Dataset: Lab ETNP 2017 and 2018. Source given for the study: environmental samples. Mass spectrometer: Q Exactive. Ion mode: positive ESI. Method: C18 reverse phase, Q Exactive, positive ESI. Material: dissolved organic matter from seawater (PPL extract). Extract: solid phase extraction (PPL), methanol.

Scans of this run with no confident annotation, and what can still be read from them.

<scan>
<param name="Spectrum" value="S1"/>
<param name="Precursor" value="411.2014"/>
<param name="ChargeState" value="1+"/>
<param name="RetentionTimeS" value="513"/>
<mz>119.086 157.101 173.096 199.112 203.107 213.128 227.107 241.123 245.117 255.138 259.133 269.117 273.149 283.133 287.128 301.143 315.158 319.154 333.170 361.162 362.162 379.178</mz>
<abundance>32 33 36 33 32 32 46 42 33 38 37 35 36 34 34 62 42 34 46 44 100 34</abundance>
<ion>"C9H11+" "C12H13+" "C12H13O+" "C14H15O+" "C13H15O2+" "C15H17O+" "" "" "C15H17O3+" "" "C16H19O3+" "" "C17H21O3+" "C18H19O3+" "" "C18H21O4+" "C19H23O4+" "C18H23O5+" "C19H25O5+" "" "" ""</ion>
</scan>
C21H31O8+; most likely C21H30O8 as [M+H]+. No structure assigned.

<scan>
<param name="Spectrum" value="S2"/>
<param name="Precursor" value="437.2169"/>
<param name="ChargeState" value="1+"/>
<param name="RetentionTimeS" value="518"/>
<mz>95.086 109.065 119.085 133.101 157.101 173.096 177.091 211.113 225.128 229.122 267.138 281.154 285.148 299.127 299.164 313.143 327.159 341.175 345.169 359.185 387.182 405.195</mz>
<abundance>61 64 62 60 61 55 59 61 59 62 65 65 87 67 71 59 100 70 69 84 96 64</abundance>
<ion>"C7H11+" "C7H9O+" "C9H11+" "C10H13+" "C12H13+" "C12H13O+" "C11H13O2+" "" "C16H17O+" "C15H17O2+" "" "" "C18H21O3+" "" "C19H23O3+" "" "C20H23O4+" "C21H25O4+" "C20H25O5+" "C21H27O5+" "" ""</ion>
</scan>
C23H33O8+; most likely C23H32O8 as [M+H]+. No structure assigned.

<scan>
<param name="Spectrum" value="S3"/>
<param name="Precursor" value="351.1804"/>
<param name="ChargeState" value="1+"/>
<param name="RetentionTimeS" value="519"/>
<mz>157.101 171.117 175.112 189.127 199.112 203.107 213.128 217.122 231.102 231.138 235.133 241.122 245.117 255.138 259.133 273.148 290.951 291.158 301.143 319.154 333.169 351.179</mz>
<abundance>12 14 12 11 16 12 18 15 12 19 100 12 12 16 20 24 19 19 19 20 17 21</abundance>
<ion>"C12H13+" "C13H15+" "C12H15O+" "C13H17O+" "C14H15O+" "C13H15O2+" "C15H17O+" "C14H17O2+" "C14H15O3+" "C15H19O2+" "C14H19O3+" "C16H17O2+" "C15H17O3+" "C17H19O2+" "C16H19O3+" "C17H21O3+" "" "C17H23O4+" "C18H21O4+" "C18H23O5+" "C19H25O5+" "C19H27O6+ precursor"</ion>
</scan>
The ion is C19H27O6+. This scan alone may not settle the call.
